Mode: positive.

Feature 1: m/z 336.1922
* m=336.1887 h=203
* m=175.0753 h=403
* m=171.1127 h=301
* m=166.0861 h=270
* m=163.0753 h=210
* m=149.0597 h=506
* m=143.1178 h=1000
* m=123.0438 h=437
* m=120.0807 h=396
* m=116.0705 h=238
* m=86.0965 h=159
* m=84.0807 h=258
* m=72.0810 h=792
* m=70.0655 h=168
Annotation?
[M+H]+ of C17H25N3O4; a weak lead is Ala-Val-Phe, CC(N)C(=O)NC(C(=O)NC(Cc1ccccc1)C(=O)O)C(C)C or something close to it. Class: Polypeptides. Retention time: 2.5 min.
Fragment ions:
  70.0655: C4H8N+
  72.0810: C4H10N+
  84.0807: C5H10N+
  86.0965: C5H12N+
  116.0705: C5H10NO2+
  120.0807: C8H10N+
  123.0438: C7H7O2+
  143.1178: C7H15N2O+
  149.0597: C9H9O2+
  163.0753: C10H11O2+
  166.0861: C9H12NO2+
  171.1127: C8H15N2O2+
  175.0753: C11H11O2+
  336.1887: C17H26N3O4+ (precursor)
Possible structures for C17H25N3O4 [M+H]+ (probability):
  0.23 Ala-Val-Phe, CC(N)C(=O)NC(C(=O)NC(Cc1ccccc1)C(=O)O)C(C)C
  0.07 Val-Ala-Phe, CC(NC(=O)C(N)C(C)C)C(=O)NC(Cc1ccccc1)C(=O)O
  0.70 something else

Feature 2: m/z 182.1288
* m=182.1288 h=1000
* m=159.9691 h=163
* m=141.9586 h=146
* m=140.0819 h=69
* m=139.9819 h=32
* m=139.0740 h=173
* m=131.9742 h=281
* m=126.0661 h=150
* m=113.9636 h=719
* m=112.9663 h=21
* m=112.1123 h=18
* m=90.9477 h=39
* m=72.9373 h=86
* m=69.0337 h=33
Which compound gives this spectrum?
Tentative composition C9H16N3O+. This spectrum alone may not be enough to confirm it. Retention time: 2.5 min.

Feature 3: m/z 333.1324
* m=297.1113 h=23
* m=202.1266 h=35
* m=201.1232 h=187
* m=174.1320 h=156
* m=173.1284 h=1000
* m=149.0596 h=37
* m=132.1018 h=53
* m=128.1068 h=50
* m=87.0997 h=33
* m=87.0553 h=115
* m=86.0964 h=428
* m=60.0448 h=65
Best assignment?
Fragments with one fitting formula: 173.1284 C8H17N2O2+, 132.1018 C6H14NO2+, 87.0553 C3H7N2O+, 86.0964 C5H12N+, 60.0448 C2H6NO+. Retention time: 2.7 min.

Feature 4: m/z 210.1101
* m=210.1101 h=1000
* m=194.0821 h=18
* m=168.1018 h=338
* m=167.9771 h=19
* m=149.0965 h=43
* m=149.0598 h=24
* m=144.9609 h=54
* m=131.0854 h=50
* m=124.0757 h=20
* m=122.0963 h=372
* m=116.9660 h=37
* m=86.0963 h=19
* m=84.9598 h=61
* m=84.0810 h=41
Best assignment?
Fragments with one fitting formula: 86.0963 C5H12N+, 84.0810 C5H10N+. Retention time: 2.5 min.

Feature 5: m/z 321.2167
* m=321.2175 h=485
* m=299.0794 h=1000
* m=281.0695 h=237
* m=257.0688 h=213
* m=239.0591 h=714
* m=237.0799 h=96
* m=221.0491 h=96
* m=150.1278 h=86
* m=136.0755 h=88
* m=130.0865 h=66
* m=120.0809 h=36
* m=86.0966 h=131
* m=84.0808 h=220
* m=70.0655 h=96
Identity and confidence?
Tentative composition C18H29N2O3+. This scan alone may not settle the call. Much of the strong signal is not assigned to this ion. Retention time: 2.7 min.

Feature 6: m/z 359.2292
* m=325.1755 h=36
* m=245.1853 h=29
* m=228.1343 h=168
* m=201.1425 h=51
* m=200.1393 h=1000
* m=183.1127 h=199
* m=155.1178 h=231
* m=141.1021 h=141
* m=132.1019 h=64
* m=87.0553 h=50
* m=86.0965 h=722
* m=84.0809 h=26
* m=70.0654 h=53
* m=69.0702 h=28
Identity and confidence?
[M+H]+ of C16H30N4O5; a weak lead is Asn-Leu-Ile, CCC(C)C(NC(=O)C(CC(C)C)NC(=O)C(N)CC(N)=O)C(=O)O or something close to it. Class: Polypeptides. Retention time: 2.6 min.
Fragment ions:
  70.0654: C4H8N+
  86.0965: C5H12N+
  87.0553: C3H7N2O+
  132.1019: C6H14NO2+
  141.1021: C7H13N2O+
  155.1178: C8H15N2O+
  183.1127: C9H15N2O2+
  200.1393: C9H18N3O2+
  228.1343: C10H18N3O3+

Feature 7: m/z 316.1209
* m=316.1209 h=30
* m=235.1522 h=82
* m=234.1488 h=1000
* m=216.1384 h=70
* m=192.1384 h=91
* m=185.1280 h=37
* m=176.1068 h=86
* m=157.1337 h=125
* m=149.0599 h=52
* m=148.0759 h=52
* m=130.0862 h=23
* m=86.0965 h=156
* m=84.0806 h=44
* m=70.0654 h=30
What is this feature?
Tentative composition C14H22NO5S+. Retention time: 2.6 min.
Fragment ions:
  84.0806: C5H10N+
  86.0965: C5H12N+
  148.0759: C9H10NO+
  149.0599: C9H9O2+
  176.1068: C11H14NO+
  192.1384: C12H18NO+
  216.1384: C14H18NO+ loss of H4O4S
  234.1488: C14H20NO2+ loss of H2O3S
  316.1209: C14H22NO5S+ (precursor)

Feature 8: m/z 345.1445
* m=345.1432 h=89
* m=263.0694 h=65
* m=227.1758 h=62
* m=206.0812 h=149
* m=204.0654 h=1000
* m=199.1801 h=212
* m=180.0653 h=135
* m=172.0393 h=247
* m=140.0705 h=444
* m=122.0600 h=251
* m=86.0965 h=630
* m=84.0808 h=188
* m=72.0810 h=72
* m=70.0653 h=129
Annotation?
Tentative composition C18H21N2O5+. This spectrum alone may not be enough to confirm it. Retention time: 2.6 min.
Fragment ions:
  70.0653: C4H8N+
  72.0810: C4H10N+
  84.0808: C5H10N+
  86.0965: C5H12N+
  122.0600: C7H8NO+
  140.0705: C7H10NO2+
  172.0393: C10H6NO2+
  180.0653: C9H10NO3+
  204.0654: C11H10NO3+
  206.0812: C11H12NO3+
  263.0694: C17H11O3+ loss of CH10N2O2
  345.1432: C18H21N2O5+ (precursor)
Possible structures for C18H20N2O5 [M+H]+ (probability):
  0.45 Tyr-Tyr, NC(Cc1ccc(O)cc1)C(=O)NC(Cc1ccc(O)cc1)C(=O)O
  0.55 something else

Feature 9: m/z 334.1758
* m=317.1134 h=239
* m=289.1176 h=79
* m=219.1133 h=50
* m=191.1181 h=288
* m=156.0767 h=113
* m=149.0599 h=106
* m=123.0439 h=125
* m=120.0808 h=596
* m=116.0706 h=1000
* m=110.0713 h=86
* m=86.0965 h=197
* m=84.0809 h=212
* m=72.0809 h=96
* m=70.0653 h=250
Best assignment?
[M+H]+ of C17H23N3O4; a weak lead is Ala-Phe-Pro, CC(N)C(=O)NC(Cc1ccccc1)C(=O)N1CCCC1C(=O)O or something close to it. Retention time: 2.6 min.
Fragment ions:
  70.0653: C4H8N+
  72.0809: C4H10N+
  84.0809: C5H10N+
  86.0965: C5H12N+
  110.0713: C5H8N3+
  116.0706: C5H10NO2+
  120.0808: C8H10N+
  123.0439: C7H7O2+
  149.0599: C9H9O2+
  156.0767: C6H10N3O2+
  191.1181: C11H15N2O+
  219.1133: C12H15N2O2+
  289.1176: C15H17N2O4+ loss of C2H7N
Possible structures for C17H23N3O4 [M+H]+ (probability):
  0.61 Ala-Phe-Pro, CC(N)C(=O)NC(Cc1ccccc1)C(=O)N1CCCC1C(=O)O
  0.11 Phe-Ala-Pro, CC(NC(=O)C(N)Cc1ccccc1)C(=O)N1CCCC1C(=O)O
  0.28 something else

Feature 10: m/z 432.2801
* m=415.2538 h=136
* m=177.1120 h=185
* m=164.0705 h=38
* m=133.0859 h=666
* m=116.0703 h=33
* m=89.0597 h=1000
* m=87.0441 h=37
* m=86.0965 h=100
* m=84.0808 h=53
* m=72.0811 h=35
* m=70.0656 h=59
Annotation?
[M+NH4]+ of C18H38O10, probably Nonaethylene glycol, OCCOCCOCCOCCOCCOCCOCCOCCOCCO. Class: Organooxygen compounds. Retention time: 2.6 min.
Fragment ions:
  89.0597: C4H9O2+ (*CCOCCO)
  133.0859: C6H13O3+ (*CCOCCOCCO)
  177.1120: C8H17O4+ (*CCOCCOCCOCCO)
  415.2538: C18H39O10+ loss of NH3
Possible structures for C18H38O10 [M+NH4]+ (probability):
  0.86 Nonaethylene glycol, OCCOCCOCCOCCOCCOCCOCCOCCOCCO
  0.14 something else

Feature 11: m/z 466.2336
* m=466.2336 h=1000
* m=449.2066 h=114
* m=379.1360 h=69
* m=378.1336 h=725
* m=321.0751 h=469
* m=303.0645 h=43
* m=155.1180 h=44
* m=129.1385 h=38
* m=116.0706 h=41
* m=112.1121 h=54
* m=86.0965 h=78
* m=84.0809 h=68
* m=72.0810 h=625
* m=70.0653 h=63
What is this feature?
Neutral losses: NH3 to 449.2066. Tentative formulas, best first: C26H32N3O5+ 0.88; C21H37N3NaO5S+ 0.10. If C26H32N3O5+: assigned ions: 449.2066 C26H29N2O5+, 378.1336 C22H20NO5+, 321.0751 C19H13O5+, 155.1180 C8H15N2O+, 129.1385 C7H17N2+, 116.0706 C5H10NO2+, 112.1121 C7H14N+, 86.0965 C5H12N+, 84.0809 C5H10N+, 72.0810 C4H10N+, 70.0653 C4H8N+. Retention time: 2.6 min.

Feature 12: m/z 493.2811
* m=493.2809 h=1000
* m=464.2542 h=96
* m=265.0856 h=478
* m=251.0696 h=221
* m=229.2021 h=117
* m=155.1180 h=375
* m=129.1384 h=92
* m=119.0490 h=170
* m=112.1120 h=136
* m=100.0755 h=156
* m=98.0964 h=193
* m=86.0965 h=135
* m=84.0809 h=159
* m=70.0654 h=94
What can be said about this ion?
[M+H]+ of C28H36N4O4; a weak lead is O=C1C2c3cc(ccc3OC2c2ccc(O)cc2)C2CC(O)=NCCCN1CCCCNCCCN2 or something close to it. Retention time: 2.6 min.
Fragment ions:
  70.0654: C4H8N+
  84.0809: C5H10N+
  86.0965: C5H12N+
  98.0964: C6H12N+
  100.0755: C5H10NO+
  112.1120: C7H14N+
  119.0490: C8H7O+
  129.1384: C7H17N2+
  155.1180: C8H15N2O+
  229.2021: C11H25N4O+
  251.0696: C16H11O3+
  265.0856: C17H13O3+
  464.2542: C27H34N3O4+ loss of CH3N
  493.2809: C28H37N4O4+ (precursor)
Possible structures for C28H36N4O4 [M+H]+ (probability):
  0.37 O=C1C2c3cc(ccc3OC2c2ccc(O)cc2)C2CC(O)=NCCCN1CCCCNCCCN2
  0.06 O=C1CC2NCCCNCCCCN(CCCN1)C(=O)C=Cc1ccc(O)c(c1)Oc1ccc2cc1
  0.04 O=C1CC2NCCCCNCCCN(CCCN1)C(=O)C1c3cc2ccc3OC1c1ccc(O)cc1
  0.04 O=C1CC2NCCCNCCCCN(CCCN1)C(=O)C1c3c(cccc32)OC1c1ccc(O)cc1
  0.49 something else

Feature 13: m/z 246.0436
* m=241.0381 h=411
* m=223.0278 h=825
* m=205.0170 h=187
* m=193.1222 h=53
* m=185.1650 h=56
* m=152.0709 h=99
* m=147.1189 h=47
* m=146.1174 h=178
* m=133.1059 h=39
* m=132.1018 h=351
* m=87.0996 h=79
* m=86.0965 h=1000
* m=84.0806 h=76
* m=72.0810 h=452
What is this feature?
Fragments with one fitting formula: 152.0709 C8H10NO2+, 84.0806 C5H10N+, 72.0810 C4H10N+. Retention time: 2.6 min.

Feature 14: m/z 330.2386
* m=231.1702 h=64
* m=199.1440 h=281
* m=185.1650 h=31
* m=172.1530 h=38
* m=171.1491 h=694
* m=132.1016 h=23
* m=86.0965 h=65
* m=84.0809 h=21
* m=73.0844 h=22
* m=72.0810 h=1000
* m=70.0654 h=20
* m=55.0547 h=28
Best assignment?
Ion C16H32N3O4+, likely [M+H]+ of C16H31N3O4; structure open. Retention time: 2.5 min.
Fragment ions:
  72.0810: C4H10N+
  86.0965: C5H12N+
  171.1491: C9H19N2O+
  199.1440: C10H19N2O2+
  231.1702: C11H23N2O3+ loss of C5H9NO
Possible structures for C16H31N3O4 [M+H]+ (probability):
  0.29 Val-Val-Leu, CC(C)CC(NC(=O)C(NC(=O)C(N)C(C)C)C(C)C)C(=O)O
  0.18 Val-Val-Ile, CCC(C)C(NC(=O)C(NC(=O)C(N)C(C)C)C(C)C)C(=O)O
  0.53 something else

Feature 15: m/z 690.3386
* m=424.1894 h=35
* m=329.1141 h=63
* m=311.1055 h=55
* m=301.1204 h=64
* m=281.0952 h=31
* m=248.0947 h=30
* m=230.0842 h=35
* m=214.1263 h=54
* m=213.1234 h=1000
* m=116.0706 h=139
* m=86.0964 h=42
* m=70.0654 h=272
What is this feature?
Ion C30H52N5O11S+, likely [M+H]+ of C30H51N5O11S; structure open. Retention time: 2.6 min.
Fragment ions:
  70.0654: C4H8N+
  86.0964: C5H12N+
  116.0706: C5H10NO2+
  213.1234: C10H17N2O3+
  329.1141: C17H17N2O5+
Possible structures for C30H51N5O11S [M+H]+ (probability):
  0.20 CSCCC(NCC(=O)C(O)C(O)C(O)CO)C(=O)NC(C)C(=O)NC(CC(C)C)C(=O)N1CCCC1C(=O)N1CCCC1C(=O)O (in silico)
  0.80 something else

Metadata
Organism: Mus musculus
Instrument: Q Exactive
Preparation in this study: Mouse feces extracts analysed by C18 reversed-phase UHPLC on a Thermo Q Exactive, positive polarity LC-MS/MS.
Sample: material: feces; medium: normal chow diet; genotype: ob/ob leptin-deficient
Dataset: SEED - Fpr1
